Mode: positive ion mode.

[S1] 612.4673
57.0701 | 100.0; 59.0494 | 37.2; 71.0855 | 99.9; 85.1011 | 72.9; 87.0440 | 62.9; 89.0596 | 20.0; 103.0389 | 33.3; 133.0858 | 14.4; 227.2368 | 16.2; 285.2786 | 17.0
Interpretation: C31H66NO10+; most likely C31H62O10 as [M+NH4]+. No structure assigned. Class: Carboxylic acids and derivatives. A better scan would help confirm this. tR 495 s.
Fragment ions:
- 285.2786 = C18H37O2+
- 227.2368 = C15H31O+
- 133.0858 = C6H13O3+
- 103.0389 = C4H7O3+
- 89.0596 = C4H9O2+
- 87.0440 = C4H7O2+
- 85.1011 = C6H13+
- 71.0855 = C5H11+
- 59.0494 = C3H7O+
- 57.0701 = C4H9+
Structure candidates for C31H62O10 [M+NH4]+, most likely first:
- CCCCCCCCCCCCCCCOCCOCCOCCOCCOCCOCCOCCOCC(=O)O, p=0.50
- not listed, p=0.50

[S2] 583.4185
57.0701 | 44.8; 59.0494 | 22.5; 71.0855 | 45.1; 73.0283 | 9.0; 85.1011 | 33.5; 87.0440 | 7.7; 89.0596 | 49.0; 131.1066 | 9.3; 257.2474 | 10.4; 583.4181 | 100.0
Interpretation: Formula candidates: C33H59O8+, score 0.28. Fragments with one fitting formula: 131.1066 C7H15O2+, 89.0596 C4H9O2+, 87.0440 C4H7O2+, 85.1011 C6H13+, 73.0283 C3H5O2+, 71.0855 C5H11+, 59.0494 C3H7O+, 57.0701 C4H9+. Commonly read as 89.0596 (polyethylene glycol unit), though other structures fit. tR 529 s.

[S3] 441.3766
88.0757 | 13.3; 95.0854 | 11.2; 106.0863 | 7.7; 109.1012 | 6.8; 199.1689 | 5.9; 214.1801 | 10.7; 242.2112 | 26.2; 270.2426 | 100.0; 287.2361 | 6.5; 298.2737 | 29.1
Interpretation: Fragments with one fitting formula: 109.1012 C8H13+, 106.0863 C4H12NO2+, 95.0854 C7H11+, 88.0757 C4H10NO+. tR 537 s.

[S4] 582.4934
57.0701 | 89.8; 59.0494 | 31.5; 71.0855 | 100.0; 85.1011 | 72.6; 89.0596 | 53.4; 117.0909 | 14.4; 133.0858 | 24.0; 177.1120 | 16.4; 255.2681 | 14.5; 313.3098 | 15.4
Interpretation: C31H68NO8+; most likely C31H64O8 as [M+NH4]+. No structure assigned. Class: Organooxygen compounds. tR 544 s.
Fragment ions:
- 313.3098 = C20H41O2+
- 255.2681 = C17H35O+
- 117.0909 = C6H13O2+
- 85.1011 = C6H13+
- 71.0855 = C5H11+
- 59.0494 = C3H7O+
- 57.0701 = C4H9+
Structure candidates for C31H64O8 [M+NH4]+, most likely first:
- CCCCCCCCCCCCOCC(C)OCC(C)OCC(C)OCC(C)OCC(C)OCCOCCO, p=0.09
- CCCCCCCCCCCCCOCC(C)OCC(C)OCC(C)OCC(C)OCCOCCOCCO, p=0.04
- not listed, p=0.87

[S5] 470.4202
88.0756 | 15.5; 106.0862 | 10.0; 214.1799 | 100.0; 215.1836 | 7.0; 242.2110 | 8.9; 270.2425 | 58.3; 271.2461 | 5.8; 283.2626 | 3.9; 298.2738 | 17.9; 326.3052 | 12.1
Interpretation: Tentatively 2-[dodecanoyl(2-hydroxyethyl)amino]ethyl dodecanoate, CCCCCCCCCCCC(=O)OCCN(CCO)C(=O)CCCCCCCCCCC or a related isomer (C28H55NO4, [M+H]+). Class: Fatty Acyls. tR 571 s.
Fragment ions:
- 326.3052 = C20H40NO2+
- 298.2738 = C18H36NO2+
- 270.2425 = C16H32NO2+
- 242.2110 = C14H28NO2+
- 214.1799 = C12H24NO2+
- 106.0862 = C4H12NO2+
- 88.0756 = C4H10NO+
Structure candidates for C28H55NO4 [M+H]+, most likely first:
- 2-[dodecanoyl(2-hydroxyethyl)amino]ethyl dodecanoate, CCCCCCCCCCCC(=O)OCCN(CCO)C(=O)CCCCCCCCCCC, p=0.60
- not listed, p=0.40

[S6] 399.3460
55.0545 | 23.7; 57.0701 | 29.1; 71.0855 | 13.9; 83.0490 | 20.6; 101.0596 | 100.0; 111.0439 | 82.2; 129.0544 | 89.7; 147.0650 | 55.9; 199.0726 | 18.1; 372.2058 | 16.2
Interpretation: C24H47O4+; most likely C24H46O4 as [M+H]+. No structure assigned. Class: Fatty Acyls. tR 573 s.
Fragment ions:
- 147.0650 = C6H11O4+
- 129.0544 = C6H9O3+
- 111.0439 = C6H7O2+
- 101.0596 = C5H9O2+
- 83.0490 = C5H7O+
- 71.0855 = C5H11+
- 57.0701 = C4H9+
- 55.0545 = C4H7+
Structure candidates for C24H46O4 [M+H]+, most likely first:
- bis(7-methyloctyl) hexanedioate, CC(C)CCCCCCOC(=O)CCCCC(=O)OCCCCCCC(C)C, p=0.16
- dinonyl hexanedioate, CCCCCCCCCOC(=O)CCCCC(=O)OCCCCCCCCC, p=0.03
- not listed, p=0.81

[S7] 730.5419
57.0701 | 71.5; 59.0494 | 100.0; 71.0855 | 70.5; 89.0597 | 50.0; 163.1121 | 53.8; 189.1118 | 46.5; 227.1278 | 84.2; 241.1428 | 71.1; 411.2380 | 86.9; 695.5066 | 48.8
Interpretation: Fragments with one fitting formula: 89.0597 C4H9O2+, 71.0855 C5H11+, 59.0494 C3H7O+, 57.0701 C4H9+. Commonly read as 89.0597 (polyethylene glycol unit), though other structures fit. tR 577 s.

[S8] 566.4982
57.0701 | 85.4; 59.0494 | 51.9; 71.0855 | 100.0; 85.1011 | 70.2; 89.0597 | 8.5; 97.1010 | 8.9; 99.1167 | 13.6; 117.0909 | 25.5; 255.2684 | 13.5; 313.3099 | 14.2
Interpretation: C31H68NO7+; most likely C31H64O7 as [M+NH4]+. No structure assigned. tR 578 s.
Fragment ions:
- 255.2684 = C17H35O+
- 117.0909 = C6H13O2+
- 99.1167 = C7H15+
- 97.1010 = C7H13+
- 85.1011 = C6H13+
- 71.0855 = C5H11+
- 59.0494 = C3H7O+
- 57.0701 = C4H9+
Structure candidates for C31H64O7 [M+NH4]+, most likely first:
- CCCCCCCCCCCCCCCOCC(C)OCC(C)OCC(C)OCC(C)OCCOCCO, p=0.11
- CCCCCCCCCCCCCCCCOCC(C)OCC(C)OCC(C)OCCOCCOCCO (in silico), p=0.07
- CCCCCCCCCCCCCOCC(C)OCC(C)OCC(C)OCC(C)OCC(C)OCC(C)O (in silico), p=0.05
- not listed, p=0.77

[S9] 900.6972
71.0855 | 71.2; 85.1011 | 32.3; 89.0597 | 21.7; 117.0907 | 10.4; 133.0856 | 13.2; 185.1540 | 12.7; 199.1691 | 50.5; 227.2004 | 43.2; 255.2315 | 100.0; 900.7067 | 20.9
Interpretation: Fragments with one fitting formula: 133.0856 C6H13O3+, 117.0907 C6H13O2+, 89.0597 C4H9O2+, 85.1011 C6H13+, 71.0855 C5H11+. Commonly read as 89.0597 (polyethylene glycol unit), though other structures fit. tR 596 s.

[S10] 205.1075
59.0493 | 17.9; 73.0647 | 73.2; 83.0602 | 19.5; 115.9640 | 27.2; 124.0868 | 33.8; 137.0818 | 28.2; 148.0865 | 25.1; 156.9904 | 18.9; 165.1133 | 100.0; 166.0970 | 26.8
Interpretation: Mass differences fit C5H8O4 to 73.0647, C6H10O4 to 59.0493. Fragments with one fitting formula: 166.0970 C8H12N3O+, 165.1133 C8H13N4+, 148.0865 C8H10N3+, 137.0818 C6H9N4+, 124.0868 C6H10N3+, 83.0602 C4H7N2+, 73.0647 C4H9O+, 59.0493 C3H7O+. tR 600 s.

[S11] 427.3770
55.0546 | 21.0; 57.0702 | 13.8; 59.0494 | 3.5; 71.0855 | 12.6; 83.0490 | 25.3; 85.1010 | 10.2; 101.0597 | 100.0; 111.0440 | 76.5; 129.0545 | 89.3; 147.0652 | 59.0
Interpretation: C26H51O4+; most likely C26H50O4 as [M+H]+. No structure assigned. Class: Fatty Acyls. tR 601 s.
Fragment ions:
- 147.0652 = C6H11O4+
- 129.0545 = C6H9O3+
- 111.0440 = C6H7O2+
- 101.0597 = C5H9O2+
- 85.1010 = C6H13+
- 83.0490 = C5H7O+
- 71.0855 = C5H11+
- 57.0702 = C4H9+
- 55.0546 = C4H7+
Structure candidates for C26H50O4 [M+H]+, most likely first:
- bis(8-methylnonyl) hexanedioate, CC(C)CCCCCCCOC(=O)CCCCC(=O)OCCCCCCCC(C)C, p=0.07
- didecyl hexanedioate, CCCCCCCCCCOC(=O)CCCCC(=O)OCCCCCCCCCC, p=0.03
- not listed, p=0.90

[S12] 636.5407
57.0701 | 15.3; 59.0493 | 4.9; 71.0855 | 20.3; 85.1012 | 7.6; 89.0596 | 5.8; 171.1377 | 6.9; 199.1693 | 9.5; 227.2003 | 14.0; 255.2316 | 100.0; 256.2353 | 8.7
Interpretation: Formula candidates: C35H74NO8+, score 0.87. Under C35H74NO8+: assigned ions: 255.2316 C16H31O2+, 227.2003 C14H27O2+, 199.1693 C12H23O2+, 171.1377 C10H19O2+, 85.1012 C6H13+, 71.0855 C5H11+, 59.0493 C3H7O+, 57.0701 C4H9+. tR 612 s.

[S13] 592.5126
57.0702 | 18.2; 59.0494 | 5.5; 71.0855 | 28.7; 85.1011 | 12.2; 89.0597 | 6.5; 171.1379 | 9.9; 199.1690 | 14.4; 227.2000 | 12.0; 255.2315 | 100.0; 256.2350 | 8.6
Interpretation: Formula candidates: C33H70NO7+, score 0.24. Fragments with one fitting formula: 171.1379 C10H19O2+, 89.0597 C4H9O2+, 85.1011 C6H13+, 71.0855 C5H11+, 59.0494 C3H7O+, 57.0702 C4H9+. tR 617 s.

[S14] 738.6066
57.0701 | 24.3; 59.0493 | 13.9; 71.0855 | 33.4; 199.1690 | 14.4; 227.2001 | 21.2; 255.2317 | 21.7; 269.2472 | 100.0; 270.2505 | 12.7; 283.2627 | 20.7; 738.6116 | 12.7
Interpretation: Fragments with one fitting formula: 71.0855 C5H11+, 59.0493 C3H7O+, 57.0701 C4H9+. tR 619 s.

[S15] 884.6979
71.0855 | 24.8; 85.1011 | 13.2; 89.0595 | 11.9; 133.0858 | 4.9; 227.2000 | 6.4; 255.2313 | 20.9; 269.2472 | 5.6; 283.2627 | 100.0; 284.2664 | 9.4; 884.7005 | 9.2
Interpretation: Fragments with one fitting formula: 89.0595 C4H9O2+, 85.1011 C6H13+, 71.0855 C5H11+. tR 625 s.

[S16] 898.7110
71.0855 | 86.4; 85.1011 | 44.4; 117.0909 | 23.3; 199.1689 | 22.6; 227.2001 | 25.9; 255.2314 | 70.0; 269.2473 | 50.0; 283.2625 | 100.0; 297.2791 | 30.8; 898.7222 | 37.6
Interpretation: Fragments with one fitting formula: 117.0909 C6H13O2+, 85.1011 C6H13+, 71.0855 C5H11+. tR 640 s.

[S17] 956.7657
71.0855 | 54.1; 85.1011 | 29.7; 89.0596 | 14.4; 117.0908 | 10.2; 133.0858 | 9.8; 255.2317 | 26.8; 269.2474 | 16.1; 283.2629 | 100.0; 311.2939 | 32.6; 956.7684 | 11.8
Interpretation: Fragments with one fitting formula: 133.0858 C6H13O3+, 117.0908 C6H13O2+, 89.0596 C4H9O2+, 85.1011 C6H13+, 71.0855 C5H11+. tR 655 s.

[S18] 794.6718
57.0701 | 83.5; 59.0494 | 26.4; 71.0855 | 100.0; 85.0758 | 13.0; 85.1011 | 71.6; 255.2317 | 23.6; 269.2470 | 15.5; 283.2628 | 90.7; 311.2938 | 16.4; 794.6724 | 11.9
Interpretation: C44H92NO10+; most likely C44H88O10 as [M+NH4]+. No structure assigned. A better scan would help confirm this. tR 694 s.
Fragment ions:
- 794.6724 = precursor
- 311.2938 = C20H39O2+
- 283.2628 = C18H35O2+
- 269.2470 = C17H33O2+
- 255.2317 = C16H31O2+
- 85.1011 = C6H13+
- 71.0855 = C5H11+
- 59.0494 = C3H7O+
- 57.0701 = C4H9+
Structure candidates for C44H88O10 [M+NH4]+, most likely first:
- CCCCCCCCCCCCCCCC(=O)OCCOCCOCCOCCOCCOCCOCCOCCOCCCCCCCCCCCC, p=0.35
- CCCCCCCCCCCCCCOCCOCCOCCOCCOCCOCCOCCOCCOC(=O)CCCCCCCCCCCCC (in silico), p=0.03
- not listed, p=0.62

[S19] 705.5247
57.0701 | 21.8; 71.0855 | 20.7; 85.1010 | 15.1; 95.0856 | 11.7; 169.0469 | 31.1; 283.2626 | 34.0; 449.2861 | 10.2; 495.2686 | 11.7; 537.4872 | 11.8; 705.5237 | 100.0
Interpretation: Fragments with one fitting formula: 95.0856 C7H11+, 85.1010 C6H13+, 71.0855 C5H11+, 57.0701 C4H9+. tR 696 s.

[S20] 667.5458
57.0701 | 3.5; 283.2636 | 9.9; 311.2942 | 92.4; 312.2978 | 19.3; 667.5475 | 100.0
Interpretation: Formula candidates: C47H71O2+, score 0.22. tR 718 s.

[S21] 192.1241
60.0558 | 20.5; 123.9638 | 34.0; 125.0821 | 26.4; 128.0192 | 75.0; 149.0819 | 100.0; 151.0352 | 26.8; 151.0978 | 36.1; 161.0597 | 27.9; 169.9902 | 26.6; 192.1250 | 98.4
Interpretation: Ion formula C9H14N5+; adduct and structure open. A better scan would help confirm this. tR 728 s.

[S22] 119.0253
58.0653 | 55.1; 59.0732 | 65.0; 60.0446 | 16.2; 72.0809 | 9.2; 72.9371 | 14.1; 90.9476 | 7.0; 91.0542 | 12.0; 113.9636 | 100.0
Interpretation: Not annotated. tR 737 s.

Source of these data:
Source given for the study: built environment
MS platform: Q Exactive
Sample: surface location: keypad; extract: 50% ethanol; method: C18 positive ESI Q Exactive Plus; material: metal surface swab; setting: office building
Dataset: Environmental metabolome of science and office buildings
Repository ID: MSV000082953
